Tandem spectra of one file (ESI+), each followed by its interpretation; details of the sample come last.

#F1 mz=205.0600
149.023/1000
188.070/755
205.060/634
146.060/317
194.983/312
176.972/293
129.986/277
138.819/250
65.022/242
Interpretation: Ion formula C6H15NaO4P+; adduct and structure open. This ion alone may not settle the call. Some main peaks are unassigned, so the spectrum may be mixed. Observed at 516 s. Energy setting: 30.

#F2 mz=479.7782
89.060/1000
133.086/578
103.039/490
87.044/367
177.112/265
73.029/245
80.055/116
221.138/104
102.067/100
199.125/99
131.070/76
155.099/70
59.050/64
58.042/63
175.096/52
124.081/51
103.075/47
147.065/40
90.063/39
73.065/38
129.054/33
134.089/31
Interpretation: Small ions: 131.070 C6H11O3+, 103.039 C4H7O3+, 89.060 C4H9O2+, 87.044 C4H7O2+, 73.029 C3H5O2+, 59.050 C3H7O+. Possible markers: 89.060 (polyethylene glycol unit). Formula: undetermined. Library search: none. The spectrum may be mixed. Observed at 516 s. Energy setting: 30.

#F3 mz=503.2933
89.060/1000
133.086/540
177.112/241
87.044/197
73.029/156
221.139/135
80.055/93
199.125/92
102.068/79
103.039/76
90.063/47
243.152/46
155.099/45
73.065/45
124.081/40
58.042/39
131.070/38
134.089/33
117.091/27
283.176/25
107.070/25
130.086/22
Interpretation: Small ions: 103.039 C4H7O3+, 89.060 C4H9O2+, 87.044 C4H7O2+, 73.029 C3H5O2+. Possible markers: 89.060 (polyethylene glycol unit). Formula: undetermined. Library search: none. The spectrum may be mixed. Observed at 516 s. Energy setting: 30.

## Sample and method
MS platform: Thermo Scientific Q Exactive Plus
MassIVE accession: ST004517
